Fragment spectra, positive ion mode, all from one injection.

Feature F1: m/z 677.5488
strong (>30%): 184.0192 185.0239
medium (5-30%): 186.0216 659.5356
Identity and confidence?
Tentative composition C37H76N2O6P+. The selected precursor is its M+2 isotope peak. RT 16.0 min.

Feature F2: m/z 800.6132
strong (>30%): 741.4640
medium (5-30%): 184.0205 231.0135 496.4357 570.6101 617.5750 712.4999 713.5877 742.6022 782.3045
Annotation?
Tentative composition C45H87NO8P+. This scan alone may not settle the call. Much of the strong signal is not assigned to this ion. RT 16.1 min.

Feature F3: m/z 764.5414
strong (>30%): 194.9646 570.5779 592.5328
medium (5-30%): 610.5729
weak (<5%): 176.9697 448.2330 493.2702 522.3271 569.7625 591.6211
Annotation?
Tentative composition C40H79NO10P+. This scan alone may not settle the call. RT 16.2 min.

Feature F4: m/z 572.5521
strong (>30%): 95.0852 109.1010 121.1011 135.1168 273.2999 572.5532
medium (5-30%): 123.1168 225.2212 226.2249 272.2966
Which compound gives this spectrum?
Fragments with one fitting formula: 135.1168 C10H15+, 109.1010 C8H13+, 95.0852 C7H11+. No formula scored well. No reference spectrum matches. RT 16.2 min.

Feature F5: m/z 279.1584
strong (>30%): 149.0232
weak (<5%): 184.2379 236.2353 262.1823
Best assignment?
C16H23O4+; most likely C16H22O4 as [M+H]+. No structure assigned. Class: Benzene and substituted derivatives. Estimated probability 0.85. RT 16.3 min.
Ranked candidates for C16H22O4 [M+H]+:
  Diisobutyl phthalate, CC(C)COC(=O)c1ccccc1C(=O)OCC(C)C: 0.11
  Dibutyl phthalate, CCCCOC(=O)c1ccccc1C(=O)OCCCC: 0.09
  Octyl hydrogen phthalate, CCCCCCCCOC(=O)c1ccccc1C(=O)O: 0.08
  not listed: 0.72

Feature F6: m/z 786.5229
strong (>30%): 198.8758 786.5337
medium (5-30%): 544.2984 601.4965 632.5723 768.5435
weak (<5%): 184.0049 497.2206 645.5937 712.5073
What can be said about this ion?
Tentative composition C40H78NNaO10P+. This ion alone may not settle the call. RT 16.3 min.

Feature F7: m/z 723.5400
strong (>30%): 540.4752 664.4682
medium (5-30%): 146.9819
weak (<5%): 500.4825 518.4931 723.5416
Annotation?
Precursor loses C3H9N to 664.4682. Tentatively the lipid SM 34:2;O2 (C39H77N2O6P, [M+Na]+). Estimated probability 0.55. RT 16.4 min.

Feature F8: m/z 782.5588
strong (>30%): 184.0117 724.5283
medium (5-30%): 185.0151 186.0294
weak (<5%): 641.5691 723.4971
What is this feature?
Tentative composition C44H79NO8P+. The selected precursor is its M+2 isotope peak. RT 16.4 min.

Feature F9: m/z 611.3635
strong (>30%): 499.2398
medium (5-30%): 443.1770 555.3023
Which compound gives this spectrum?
Precursor loses C4H8 to 555.3023. Tentative composition C40H52O3P+. Class: Benzene and substituted derivatives. Estimated probability 0.66. RT 16.6 min.
Ranked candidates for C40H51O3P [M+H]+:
  CC(C)(C)c1ccc(OP(Oc2ccc(-c3ccccc3)cc2)Oc2ccc(C(C)(C)C)cc2C(C)(C)C)c(C(C)(C)C)c1 (in silico): 0.10
  not listed: 0.90

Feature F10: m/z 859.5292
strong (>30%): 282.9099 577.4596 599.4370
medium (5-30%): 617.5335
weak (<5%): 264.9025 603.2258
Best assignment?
C43H81NaO13P+; most likely C43H81O13P as [M+Na]+. No structure assigned. Class: Glycerophospholipids. This scan alone may not settle the call. Estimated probability 0.76. RT 16.9 min.

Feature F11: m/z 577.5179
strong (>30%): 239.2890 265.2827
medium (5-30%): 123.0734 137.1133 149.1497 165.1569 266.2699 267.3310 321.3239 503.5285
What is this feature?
The ion is C37H69O4+. This scan alone may not settle the call. RT 17.0 min.

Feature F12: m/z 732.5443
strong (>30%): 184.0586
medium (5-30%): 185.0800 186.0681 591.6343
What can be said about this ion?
Tentative composition C40H77NO8P+. The selected precursor is its M+2 isotope peak. RT 17.1 min.

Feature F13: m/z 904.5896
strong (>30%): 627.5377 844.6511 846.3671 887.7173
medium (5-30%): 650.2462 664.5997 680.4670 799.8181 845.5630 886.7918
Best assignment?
Tentative composition C47H87NO13P+. Much of the strong signal is not assigned to this ion. RT 17.2 min.

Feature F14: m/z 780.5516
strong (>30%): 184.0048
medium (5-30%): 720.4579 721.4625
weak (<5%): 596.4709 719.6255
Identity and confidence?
The ion is C44H79NO8P+. This scan alone may not settle the call. Much of the strong signal is not assigned to this ion. RT 17.2 min.

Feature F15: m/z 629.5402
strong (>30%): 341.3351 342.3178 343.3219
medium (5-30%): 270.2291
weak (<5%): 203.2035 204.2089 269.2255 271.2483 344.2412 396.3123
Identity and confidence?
Tentative composition C41H71O4+. The selected precursor is its M+2 isotope peak. RT 17.2 min.

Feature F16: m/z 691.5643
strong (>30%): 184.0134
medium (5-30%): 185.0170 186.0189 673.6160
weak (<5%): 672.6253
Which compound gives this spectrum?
Likely inorganic or metal-containing ion. This scan alone may not settle the call. Estimated probability 0.78. RT 17.2 min.

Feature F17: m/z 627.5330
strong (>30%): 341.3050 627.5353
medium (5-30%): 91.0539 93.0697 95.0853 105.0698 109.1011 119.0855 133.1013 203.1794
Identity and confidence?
Tentative composition C41H71O4+. RT 17.3 min.

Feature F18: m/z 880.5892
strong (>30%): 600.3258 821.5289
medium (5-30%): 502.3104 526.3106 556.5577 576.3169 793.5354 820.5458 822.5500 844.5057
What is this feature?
Tentative composition C45H87NO13P+. This scan alone may not settle the call. RT 17.4 min.

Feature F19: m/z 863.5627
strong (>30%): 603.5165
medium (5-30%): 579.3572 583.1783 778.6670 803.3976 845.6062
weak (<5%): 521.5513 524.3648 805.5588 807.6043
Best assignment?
Tentative composition C45H84O13P+. This scan alone may not settle the call. Estimated probability 0.73. RT 17.4 min.

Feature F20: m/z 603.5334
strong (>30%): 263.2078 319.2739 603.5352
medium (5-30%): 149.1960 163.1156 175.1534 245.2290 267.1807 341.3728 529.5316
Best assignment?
Tentative composition C39H71O4+. RT 17.5 min.

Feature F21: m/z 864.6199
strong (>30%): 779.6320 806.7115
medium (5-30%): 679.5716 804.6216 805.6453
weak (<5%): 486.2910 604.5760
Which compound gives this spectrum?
Tentative composition C46H90NO11S+. This scan alone may not settle the call. Much of the strong signal is not assigned to this ion. RT 17.6 min.

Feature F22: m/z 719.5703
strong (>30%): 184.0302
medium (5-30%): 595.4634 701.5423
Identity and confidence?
Likely the lipid SM 34:1;O3 (C39H79N2O7P, [M+H]+). This scan alone may not settle the call. Estimated probability 0.75. RT 17.6 min.

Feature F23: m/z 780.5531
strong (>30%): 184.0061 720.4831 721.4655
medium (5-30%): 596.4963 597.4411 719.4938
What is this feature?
Tentative composition C44H79NO8P+. This scan alone may not settle the call. RT 17.8 min.

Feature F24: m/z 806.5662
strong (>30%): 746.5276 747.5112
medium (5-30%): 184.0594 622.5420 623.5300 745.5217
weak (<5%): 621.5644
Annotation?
Tentative composition C46H81NO8P+. This scan alone may not settle the call. RT 17.9 min.

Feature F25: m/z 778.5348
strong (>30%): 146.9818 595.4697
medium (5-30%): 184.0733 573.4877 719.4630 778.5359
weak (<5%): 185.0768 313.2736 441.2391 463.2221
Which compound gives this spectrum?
Precursor loses C3H9N to 719.4630. Tentative composition C42H78NNaO8P+. Class: Glycerophospholipids. Estimated probability 0.51. RT 18.1 min.

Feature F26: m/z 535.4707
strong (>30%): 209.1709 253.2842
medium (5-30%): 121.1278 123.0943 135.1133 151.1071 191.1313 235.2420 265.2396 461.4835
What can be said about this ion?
The ion is C34H63O4+. This scan alone may not settle the call. Much of the strong signal is not assigned to this ion. RT 18.1 min.

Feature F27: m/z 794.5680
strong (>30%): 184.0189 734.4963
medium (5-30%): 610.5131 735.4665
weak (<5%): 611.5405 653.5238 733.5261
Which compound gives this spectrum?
Tentative composition C45H81NO8P+. This scan alone may not settle the call. Much of the strong signal is not assigned to this ion. RT 18.2 min.

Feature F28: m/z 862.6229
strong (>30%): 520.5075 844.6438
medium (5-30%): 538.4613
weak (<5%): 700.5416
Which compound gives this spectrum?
Tentative composition C46H88NO13+. Much of the strong signal is not assigned to this ion. RT 18.4 min.

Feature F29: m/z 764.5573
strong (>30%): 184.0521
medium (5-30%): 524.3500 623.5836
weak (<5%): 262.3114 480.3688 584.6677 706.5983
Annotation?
Tentatively the lipid PC 36:4 (C44H80NO8P, [M+H-H2O]+). This scan alone may not settle the call. Estimated probability 0.65. RT 18.5 min.

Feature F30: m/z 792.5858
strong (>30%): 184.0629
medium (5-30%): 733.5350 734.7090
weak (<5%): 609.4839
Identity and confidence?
Tentative composition C46H83NO7P+. This scan alone may not settle the call. Much of the strong signal is not assigned to this ion. RT 18.7 min.

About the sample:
Species: Homo sapiens
Mass spectrometer: LTQ Velos ETD
Study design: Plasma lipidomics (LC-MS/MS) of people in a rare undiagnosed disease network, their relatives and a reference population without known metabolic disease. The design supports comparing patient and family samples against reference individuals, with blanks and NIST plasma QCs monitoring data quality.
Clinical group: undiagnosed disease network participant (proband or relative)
Method: LC-MS/MS lipidomics positive mode
Material: blood plasma
Title: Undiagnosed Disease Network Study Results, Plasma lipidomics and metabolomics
